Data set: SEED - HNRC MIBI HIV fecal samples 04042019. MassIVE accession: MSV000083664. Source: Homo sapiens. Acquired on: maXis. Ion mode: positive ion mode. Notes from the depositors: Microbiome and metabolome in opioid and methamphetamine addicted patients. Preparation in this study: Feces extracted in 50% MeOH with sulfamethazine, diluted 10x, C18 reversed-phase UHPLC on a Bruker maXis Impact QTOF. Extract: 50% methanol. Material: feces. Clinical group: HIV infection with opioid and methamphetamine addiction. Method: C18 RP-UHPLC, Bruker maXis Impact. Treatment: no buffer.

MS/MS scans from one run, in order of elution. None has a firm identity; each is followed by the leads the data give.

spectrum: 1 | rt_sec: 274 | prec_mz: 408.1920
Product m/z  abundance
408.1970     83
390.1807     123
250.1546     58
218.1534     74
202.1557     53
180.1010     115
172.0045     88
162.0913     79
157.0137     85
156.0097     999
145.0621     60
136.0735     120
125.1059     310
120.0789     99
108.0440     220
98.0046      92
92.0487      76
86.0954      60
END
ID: Neutral losses: H2O to 390.1807. Low-mass fragments fit 108.0440 C6H6NO+, 92.0487 C6H6N+, 86.0954 C5H12N+.

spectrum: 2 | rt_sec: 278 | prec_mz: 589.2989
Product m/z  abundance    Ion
589.2980     213          C33H41N4O6+ (precursor)
586.2176     74
467.2341     205
466.2303     999          C26H32N3O5+
465.2216     519
464.2144     567          C26H30N3O5+
422.2361     68
421.2307     294          C22H33N2O6+
410.2056     68           C23H28N3O4+
406.2098     186          C24H28N3O3+
392.1962     75           C23H26N3O3+
349.2078     64
348.2048     188          C22H26N3O+
348.1435     67           C18H22NO6+
346.1882     82
344.1682     58
343.1648     73           C19H23N2O4+
299.1369     267          C17H19N2O3+
END
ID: C33H41N4O6+; most likely C33H40N4O6 as [M+H]+. No structure assigned. Likely class: Tetrapyrroles and derivatives. (p = 0.85).
Structure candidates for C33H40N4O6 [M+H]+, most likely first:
  CC=C1C(=CC2=NC(=Cc3[nH]c(CC4NC(=O)C(CC)=C4C)c(C)c3CCC(=O)O)C(CCC(=O)O)=C2C)NC(=O)C1C (in silico) 0.13
  something else 0.87

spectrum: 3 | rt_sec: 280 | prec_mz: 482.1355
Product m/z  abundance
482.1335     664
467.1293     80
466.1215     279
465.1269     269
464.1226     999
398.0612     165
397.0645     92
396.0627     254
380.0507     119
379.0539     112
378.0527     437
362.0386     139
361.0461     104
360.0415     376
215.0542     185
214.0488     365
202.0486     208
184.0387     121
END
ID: Formula candidates: C24H21FN3O7+, score 0.09. Neutral losses: H2O to 464.1226.

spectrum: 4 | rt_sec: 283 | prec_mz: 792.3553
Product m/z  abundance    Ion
792.3530     161          C40H54N7O6S2+ (precursor)
609.2745     24
608.2738     112
607.2744     408
606.2714     999          C32H40N5O5S+
563.2849     28
562.2814     83
546.2584     29
545.2562     94
519.2044     25
492.2662     21
491.2638     67
463.2688     41
448.2569     64
446.2419     47
214.1174     23
100.0745     24
98.0049      62           C4H4NS+
END
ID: Tentatively CN(Cc1csc(C(C)(C)O)n1)C(=O)NC(CCN1CCOCC1)C(=O)NC(CCC(Cc1ccccc1)NC(=O)OCc1cncs1)Cc1ccccc1 (C40H53N7O6S2, [M+H]+). (p = 0.60).
Structure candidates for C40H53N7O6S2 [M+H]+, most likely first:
  CN(Cc1csc(C(C)(C)O)n1)C(=O)NC(CCN1CCOCC1)C(=O)NC(CCC(Cc1ccccc1)NC(=O)OCc1cncs1)Cc1ccccc1 0.60
  CC(CO)c1nc(CN(C)C(=O)NC(CCN2CCOCC2)C(=O)NC(CCC(Cc2ccccc2)NC(=O)OCc2cncs2)Cc2ccccc2)cs1 (in silico) 0.04
  something else 0.36

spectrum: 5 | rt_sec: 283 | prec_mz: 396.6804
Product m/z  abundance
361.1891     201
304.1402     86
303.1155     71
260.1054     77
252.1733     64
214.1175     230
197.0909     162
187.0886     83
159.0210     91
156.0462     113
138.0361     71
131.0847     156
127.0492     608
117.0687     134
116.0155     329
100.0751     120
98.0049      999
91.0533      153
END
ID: Low-mass fragments fit 131.0847 C10H11+, 127.0492 C5H7N2O2+, 117.0687 C9H9+, 100.0751 C5H10NO+, 91.0533 C7H7+.

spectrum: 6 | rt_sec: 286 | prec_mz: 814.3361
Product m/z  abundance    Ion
814.3381     999          C40H53N7NaO6S2+ (precursor)
812.3229     34
758.2971     60
757.2936     230          C38H48N5NaO6S2+•
756.2939     290
683.2898     30
657.3152     26
641.2853     44
629.2568     56
628.2524     154
606.2890     30
586.2076     28
515.2047     36
439.0757     29
315.1686     27
303.1661     96
299.1410     26
180.1005     31           C10H14NO2+
END
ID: Tentatively CN(Cc1csc(C(C)(C)O)n1)C(=O)NC(CCN1CCOCC1)C(=O)NC(CCC(Cc1ccccc1)NC(=O)OCc1cncs1)Cc1ccccc1 (C40H53N7O6S2, [M+Na]+). (p = 0.65).
Structure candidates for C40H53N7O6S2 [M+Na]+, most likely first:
  CN(Cc1csc(C(C)(C)O)n1)C(=O)NC(CCN1CCOCC1)C(=O)NC(CCC(Cc1ccccc1)NC(=O)OCc1cncs1)Cc1ccccc1 0.65
  something else 0.35

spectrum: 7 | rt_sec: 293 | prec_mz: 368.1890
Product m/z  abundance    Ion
368.1862     125          C19H30NO4S+ (precursor)
322.1832     214          C18H28NO2S+
308.1695     267
262.1648     119
204.1726     72
140.0511     77
133.0987     60
133.0109     72           C8H5S+
132.0112     999          C4H6NO2S+
131.0869     142
121.0999     72           C9H13+
116.0693     87           C5H10NO2+
107.0868     104
105.0689     130          C8H9+
98.0054      83           C4H4NS+
93.0680      87
81.0704      92           C6H9+
65.0405      64
END
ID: C19H30NO4S+; most likely C19H29NO4S as [M+H]+. No structure assigned. This scan alone may not settle the call. (p = 0.85)

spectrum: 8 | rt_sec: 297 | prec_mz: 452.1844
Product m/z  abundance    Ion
408.1935     80           C20H30N3O4S+
281.1856     67           C15H25N2O3+
263.1698     49
257.0934     82           C11H17N2O3S+
237.1955     186          C14H25N2O+
221.1707     47
220.1697     214
203.1599     34
202.1583     184          C14H20N+
201.1483     38
173.0092     70
172.0055     999          C6H6NO3S+
164.1068     59           C10H14NO+
146.0957     135          C10H12N+
129.0689     84           C10H9+
124.0390     264          C6H6NO2+
120.0798     140          C8H10N+
108.0442     180          C6H6NO+
END
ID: Ion formula probably C21H30N3O6S+. (p = 0.67)

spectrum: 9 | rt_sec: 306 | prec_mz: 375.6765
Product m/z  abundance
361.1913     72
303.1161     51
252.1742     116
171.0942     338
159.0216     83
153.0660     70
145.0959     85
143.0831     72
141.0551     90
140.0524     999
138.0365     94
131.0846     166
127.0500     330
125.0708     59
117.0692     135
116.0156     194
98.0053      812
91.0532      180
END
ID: Low-mass fragments fit 131.0846 C10H11+, 127.0500 C5H7N2O2+, 125.0708 C6H9N2O+, 117.0692 C9H9+, 91.0532 C7H7+.

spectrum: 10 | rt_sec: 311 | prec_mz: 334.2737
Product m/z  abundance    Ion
334.2732     999          C21H36NO2+ (precursor)
195.9729     9
179.0713     6
156.0090     10
153.1243     6
139.1100     7
135.1141     8
107.0856     6
97.1008      23           C7H13+
97.0623      11
95.0851      9
93.0686      13           C7H9+
83.0863      14
83.0476      6
81.0703      7
81.0526      12
80.0491      229          C5H6N+
79.0534      9
END
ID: The ion is C21H36NO2+. This scan alone may not settle the call. (p = 0.94).
Structure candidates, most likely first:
  2-(pyridin-1-ium-1-ylmethyl)pentadecanoic acid, CCCCCCCCCCCCCC(C[n+]1ccccc1)C(=O)O as [M]+ 0.05
  2-pyridin-1-ium-1-ylhexadecanoic acid, CCCCCCCCCCCCCCC(C(=O)[O-])[n+]1ccccc1 as [M+H]+ 0.04
  ethyl 2-pyridin-1-ium-1-yltetradecanoate, CCCCCCCCCCCCC(C(=O)OCC)[n+]1ccccc1 as [M]+ 0.03
  16-pyridin-1-ium-1-ylhexadecanoic acid, O=C(O)CCCCCCCCCCCCCCC[n+]1ccccc1 as [M]+ 0.03
  something else 0.85

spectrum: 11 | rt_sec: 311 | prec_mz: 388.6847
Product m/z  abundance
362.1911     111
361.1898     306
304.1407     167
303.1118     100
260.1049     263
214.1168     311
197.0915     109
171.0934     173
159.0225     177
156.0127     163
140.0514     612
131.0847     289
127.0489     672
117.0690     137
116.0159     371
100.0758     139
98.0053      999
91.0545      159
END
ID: Low-mass fragments fit 131.0847 C10H11+, 117.0690 C9H9+, 100.0758 C5H10NO+, 91.0545 C7H7+.

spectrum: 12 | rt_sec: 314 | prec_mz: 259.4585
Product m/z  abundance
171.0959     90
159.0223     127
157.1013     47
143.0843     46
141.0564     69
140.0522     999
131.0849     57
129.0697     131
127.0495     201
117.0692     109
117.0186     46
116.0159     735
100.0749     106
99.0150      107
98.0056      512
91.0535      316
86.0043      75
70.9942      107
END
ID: Unassigned.

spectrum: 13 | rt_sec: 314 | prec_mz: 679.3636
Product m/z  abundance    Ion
510.2787     208
509.2760     719
491.2622     60
466.2912     168
465.2856     795
450.2599     61
449.2643     328
448.2595     999
362.1915     67
361.1906     252
302.1602     61           C15H20N5O2+
215.1232     57
214.1178     143          C9H16N3O3+
197.0883     117
180.1032     82
171.0933     87
100.0729     68
98.0038      92
END
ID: Tentatively CC(C)c1nc(CN(C)C(=O)NC(CCN2CCOCC2)C(=O)NC(CCC(Cc2ccccc2)NC(=O)O)Cc2ccccc2)cs1 or a related isomer (C36H50N6O5S, [M+H]+). (p = 0.52).
Structure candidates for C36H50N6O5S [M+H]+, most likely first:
  CC(C)c1nc(CN(C)C(=O)NC(CCN2CCOCC2)C(=O)NC(CCC(Cc2ccccc2)NC(=O)O)Cc2ccccc2)cs1 0.39
  something else 0.61

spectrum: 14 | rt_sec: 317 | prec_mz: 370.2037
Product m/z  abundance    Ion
370.1993     136          C19H32NO4S+ (precursor)
350.2768     67
324.1995     172
310.1828     454          C17H28NO2S+
264.1810     159
206.1882     61
189.1629     84           C14H21+
163.1479     58           C12H19+
160.0412     66           C6H10NO2S+
146.0256     93           C5H8NO2S+
133.1006     105          C10H13+
132.0106     999          C4H6NO2S+
131.0854     86           C10H11+
131.0139     90
116.0662     67
107.0843     57           C8H11+
105.0689     65           C8H9+
86.0057      80           C3H4NS+
END
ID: C19H32NO4S+; most likely C19H31NO4S as [M+H]+. No structure assigned. (p = 0.85)

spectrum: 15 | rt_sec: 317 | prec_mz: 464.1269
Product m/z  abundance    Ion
464.1262     407          C23H24ClFNO6+ (precursor)
449.1171     49
448.1132     213
447.1194     157
446.1158     660          C23H22ClFNO5+
381.0542     25
380.0511     149
379.0565     107
378.0539     477          C18H14ClFNO5+
363.0427     48
362.0406     281          C17H13ClNO6+
361.0461     189
360.0427     999          C18H12ClFNO4+
344.0297     34
343.0333     25
342.0327     88
202.0489     37
143.0047     51           C7H5ClF+
END
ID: Tentatively COc1cc2c(cc1C(O)c1cccc(Cl)c1F)c(=O)c(C(=O)O)cn2C(CO)C(C)C or a related isomer (C23H23ClFNO6, [M+H]+). (p = 0.50).
Structure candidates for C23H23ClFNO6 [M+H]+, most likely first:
  COc1cc2c(cc1C(O)c1cccc(Cl)c1F)c(=O)c(C(=O)O)cn2C(CO)C(C)C 0.30
  COc1cc2c(cc1Cc1ccc(O)c(Cl)c1F)c(=O)c(C(=O)O)cn2C(CO)C(C)C 0.22
  COc1cc2c(cc1Cc1cccc(Cl)c1F)c(O)c(C(=O)O)c(=O)n2C(CO)C(C)C 0.04
  something else 0.44
